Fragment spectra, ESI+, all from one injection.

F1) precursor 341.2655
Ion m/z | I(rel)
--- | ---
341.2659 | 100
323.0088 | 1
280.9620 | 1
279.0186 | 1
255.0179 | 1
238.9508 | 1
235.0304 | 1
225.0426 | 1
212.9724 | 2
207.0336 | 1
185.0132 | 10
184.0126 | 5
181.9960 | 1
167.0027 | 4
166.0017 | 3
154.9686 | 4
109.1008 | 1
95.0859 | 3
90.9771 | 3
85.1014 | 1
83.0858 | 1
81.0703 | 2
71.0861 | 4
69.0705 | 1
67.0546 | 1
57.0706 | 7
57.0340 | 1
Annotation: Small ions: 109.1008 C8H13+, 95.0859 C7H11+, 85.1014 C6H13+, 83.0858 C6H11+, 81.0703 C6H9+, 71.0861 C5H11+, 69.0705 C5H9+, 67.0546 C5H7+, 57.0706 C4H9+, 57.0340 C3H5O+. Elutes at 0.3 min.

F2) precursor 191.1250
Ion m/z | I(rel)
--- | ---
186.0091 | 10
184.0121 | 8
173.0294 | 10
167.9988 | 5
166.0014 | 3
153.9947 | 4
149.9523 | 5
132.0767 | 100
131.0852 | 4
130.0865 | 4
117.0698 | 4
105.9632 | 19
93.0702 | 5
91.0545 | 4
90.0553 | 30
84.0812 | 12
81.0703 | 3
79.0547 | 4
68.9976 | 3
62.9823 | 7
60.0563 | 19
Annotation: No confident match or formula. Elutes at 0.4 min.

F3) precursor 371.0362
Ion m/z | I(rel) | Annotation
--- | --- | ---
371.0358 | 50 | precursor
326.9683 | 10 | 
291.0153 | 7 | 
280.9633 | 26 | 
273.0061 | 5 | 
254.9856 | 7 | 
234.9974 | 70 | 
212.9736 | 13 | 
197.9510 | 9 | 
184.0122 | 3 | 
177.1120 | 14 | 
159.0276 | 95 | 
154.9688 | 24 | 
149.9615 | 3 | 
133.0859 | 48 | 
120.9662 | 100 | 
119.0105 | 73 | C5H4NaO2+
89.0601 | 99 | C4H9O2+
72.9377 | 6 | 
62.9824 | 7 | 
Annotation: Ion formula C10H13N4NaO8P+; adduct and structure open. Elutes at 0.4 min.

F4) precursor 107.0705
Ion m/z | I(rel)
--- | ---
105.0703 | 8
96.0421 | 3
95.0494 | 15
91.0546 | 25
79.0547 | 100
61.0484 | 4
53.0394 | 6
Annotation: Ion formula probably C4H11O3+. The call may need more than this one scan. Some main peaks are unassigned, so the spectrum may be mixed. Elutes at 0.4 min.

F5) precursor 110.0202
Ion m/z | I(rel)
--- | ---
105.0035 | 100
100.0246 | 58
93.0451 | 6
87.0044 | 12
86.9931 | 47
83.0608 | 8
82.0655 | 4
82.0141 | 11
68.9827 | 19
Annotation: Unassigned. Elutes at 0.4 min.

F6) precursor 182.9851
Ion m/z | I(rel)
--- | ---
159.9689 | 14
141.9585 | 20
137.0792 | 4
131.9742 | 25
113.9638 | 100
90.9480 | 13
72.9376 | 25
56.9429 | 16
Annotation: Reads as inorganic or metal-containing ion. Elutes at 0.4 min.

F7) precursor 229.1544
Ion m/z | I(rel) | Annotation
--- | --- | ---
229.1542 | 100 | precursor
170.0809 | 1 | 
142.0862 | 29 | C7H12NO2+
124.0757 | 3 | C7H10NO+
114.0915 | 2 | C6H12NO+
114.0550 | 4 | C5H8NO2+
96.0811 | 1 | 
70.0657 | 30 | C4H8N+ pyrrolinium (proline/pyrrolidine immonium)
60.0814 | 6 | C3H10N+ protonated trimethylamine
60.0451 | 1 | C2H6NO+
58.0658 | 5 | C3H8N+
Annotation: Likely Tmap, CC(C(=O)N1CCCC1C(=O)[O-])[N+](C)(C)C (C11H21N2O3, [M]+). Elutes at 0.4 min.
Ranked candidates for C11H20N2O3 [M]+: Tmap, CC(C(=O)N1CCCC1C(=O)[O-])[N+](C)(C)C, p=0.70 | not listed, p=0.30

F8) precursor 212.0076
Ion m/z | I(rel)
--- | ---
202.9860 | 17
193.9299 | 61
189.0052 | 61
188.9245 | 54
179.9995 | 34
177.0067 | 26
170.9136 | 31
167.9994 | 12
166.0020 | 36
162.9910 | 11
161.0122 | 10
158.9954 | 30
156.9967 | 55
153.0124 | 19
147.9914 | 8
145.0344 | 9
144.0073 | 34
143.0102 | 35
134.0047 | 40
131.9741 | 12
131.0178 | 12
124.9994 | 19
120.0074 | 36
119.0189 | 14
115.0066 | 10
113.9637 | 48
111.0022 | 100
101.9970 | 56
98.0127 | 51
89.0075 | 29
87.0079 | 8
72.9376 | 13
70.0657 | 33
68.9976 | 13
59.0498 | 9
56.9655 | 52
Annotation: Neutral losses: CH2O2 to 166.0020. Elutes at 0.4 min.

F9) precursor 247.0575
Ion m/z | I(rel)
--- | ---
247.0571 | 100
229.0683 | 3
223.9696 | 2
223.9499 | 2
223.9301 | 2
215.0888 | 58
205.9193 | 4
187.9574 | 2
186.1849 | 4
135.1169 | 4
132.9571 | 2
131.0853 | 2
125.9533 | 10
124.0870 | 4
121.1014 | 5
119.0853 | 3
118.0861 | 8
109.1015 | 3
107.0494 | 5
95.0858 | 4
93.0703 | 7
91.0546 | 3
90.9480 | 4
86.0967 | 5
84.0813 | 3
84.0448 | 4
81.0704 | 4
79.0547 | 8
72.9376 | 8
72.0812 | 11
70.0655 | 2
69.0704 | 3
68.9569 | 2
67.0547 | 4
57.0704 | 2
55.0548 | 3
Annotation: Ion formula probably C6H16O8P+. The call may need more than this one scan. Elutes at 0.5 min.

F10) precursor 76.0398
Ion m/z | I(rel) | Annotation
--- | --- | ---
76.0398 | 100 | precursor
59.0736 | 7 | 
58.0658 | 18 | 
58.0294 | 29 | C2H4NO+
Annotation: Ion formula probably C2H6NO2+. Elutes at 0.5 min.
Ranked candidates for C2H5NO2 [M+H]+: Glycine, NCC(=O)O, p=0.18 | 2-hydroxyacetamide, NC(=O)CO, p=0.10 | 2-aminooxiran-2-ol, NC1(O)CO1, p=0.05 | 3-aminooxiran-2-ol, NC1OC1O, p=0.04 | Acetohydroxamic acid, CC(=O)NO, p=0.04 | not listed, p=0.59

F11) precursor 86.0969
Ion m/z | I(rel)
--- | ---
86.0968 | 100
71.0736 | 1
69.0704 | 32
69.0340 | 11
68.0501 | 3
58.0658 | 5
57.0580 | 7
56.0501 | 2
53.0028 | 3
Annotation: Neutral losses: NH3 to 69.0704, C2H4 to 58.0658. Small ions: 69.0704 C5H9+, 58.0658 C3H8N+, 56.0501 C3H6N+. Elutes at 0.5 min.

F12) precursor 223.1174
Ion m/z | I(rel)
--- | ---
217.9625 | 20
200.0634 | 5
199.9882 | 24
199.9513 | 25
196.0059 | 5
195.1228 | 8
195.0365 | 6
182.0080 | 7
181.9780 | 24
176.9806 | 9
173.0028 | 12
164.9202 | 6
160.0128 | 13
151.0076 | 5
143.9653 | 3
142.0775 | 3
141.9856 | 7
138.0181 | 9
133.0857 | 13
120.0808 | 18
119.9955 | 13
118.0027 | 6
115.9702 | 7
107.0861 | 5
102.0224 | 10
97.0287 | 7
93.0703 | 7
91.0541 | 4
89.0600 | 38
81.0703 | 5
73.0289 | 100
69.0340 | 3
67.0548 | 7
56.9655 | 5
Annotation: Small ions: 120.0808 C8H10N+, 107.0861 C8H11+, 93.0703 C7H9+, 89.0600 C4H9O2+, 81.0703 C6H9+, 73.0289 C3H5O2+, 67.0548 C5H7+. Often a marker: 120.0808 (phenylalanine immonium), 89.0600 (polyethylene glycol unit); isomers are possible. Candidate ion formulas, none certain: C9H19O6+ (35% of fragment height). Elutes at 0.5 min.

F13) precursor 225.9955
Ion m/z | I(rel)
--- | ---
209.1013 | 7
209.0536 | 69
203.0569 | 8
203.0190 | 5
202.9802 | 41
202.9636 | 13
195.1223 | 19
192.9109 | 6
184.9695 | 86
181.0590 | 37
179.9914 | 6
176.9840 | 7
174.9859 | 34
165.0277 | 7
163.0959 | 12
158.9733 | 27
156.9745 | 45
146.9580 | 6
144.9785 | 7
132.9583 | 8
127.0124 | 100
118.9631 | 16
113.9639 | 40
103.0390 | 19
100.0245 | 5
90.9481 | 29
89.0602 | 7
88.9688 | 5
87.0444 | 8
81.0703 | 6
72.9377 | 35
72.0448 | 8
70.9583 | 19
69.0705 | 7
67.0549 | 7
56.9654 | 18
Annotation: Unassigned. Elutes at 0.5 min.

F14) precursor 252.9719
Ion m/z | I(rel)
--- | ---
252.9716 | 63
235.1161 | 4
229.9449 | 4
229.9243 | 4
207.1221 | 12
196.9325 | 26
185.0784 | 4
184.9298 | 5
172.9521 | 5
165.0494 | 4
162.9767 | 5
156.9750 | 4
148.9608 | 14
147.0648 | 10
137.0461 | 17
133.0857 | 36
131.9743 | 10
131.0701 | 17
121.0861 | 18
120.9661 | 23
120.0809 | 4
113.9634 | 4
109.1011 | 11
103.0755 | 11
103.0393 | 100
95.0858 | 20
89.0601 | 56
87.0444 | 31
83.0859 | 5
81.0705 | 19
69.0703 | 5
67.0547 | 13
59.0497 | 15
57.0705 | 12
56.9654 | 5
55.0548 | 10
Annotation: Ion formula C4H7NaO9P+; adduct and structure open. This scan alone may not settle the call. Elutes at 0.5 min.

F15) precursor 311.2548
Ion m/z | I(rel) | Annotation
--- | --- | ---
311.2555 | 100 | precursor
293.2224 | 1 | 
283.1745 | 2 | 
224.0102 | 1 | 
215.0049 | 1 | 
206.9938 | 1 | 
201.0058 | 1 | 
177.1120 | 1 | 
165.0139 | 2 | 
164.9201 | 8 | 
156.0103 | 1 | 
152.0240 | 1 | 
137.0455 | 1 | 
136.0762 | 2 | 
133.0860 | 9 | 
109.1018 | 1 | C8H13+
95.0857 | 2 | C7H11+
89.0602 | 18 | 
84.0452 | 2 | 
81.0709 | 1 | C6H9+
79.0549 | 1 | C6H7+
73.0290 | 22 | C3H5O2+
69.0706 | 2 | C5H9+
67.0547 | 1 | C5H7+
57.0705 | 1 | C4H9+
55.0552 | 1 | C4H7+
Annotation: Ion formula probably C17H36NaO3+. Elutes at 0.5 min.

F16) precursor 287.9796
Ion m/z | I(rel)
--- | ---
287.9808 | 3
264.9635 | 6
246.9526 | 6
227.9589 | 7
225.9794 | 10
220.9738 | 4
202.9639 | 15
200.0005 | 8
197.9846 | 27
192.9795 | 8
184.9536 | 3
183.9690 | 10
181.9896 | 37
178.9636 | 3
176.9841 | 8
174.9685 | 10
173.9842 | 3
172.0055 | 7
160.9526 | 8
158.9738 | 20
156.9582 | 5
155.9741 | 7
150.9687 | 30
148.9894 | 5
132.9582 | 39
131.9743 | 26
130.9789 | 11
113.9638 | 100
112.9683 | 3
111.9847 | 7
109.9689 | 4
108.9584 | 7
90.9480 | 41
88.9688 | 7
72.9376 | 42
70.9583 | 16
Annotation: Reads as inorganic or metal-containing ion. Elutes at 0.5 min.

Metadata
Acquired on: q-exactive plus
Run details: run type: pooled QC
Data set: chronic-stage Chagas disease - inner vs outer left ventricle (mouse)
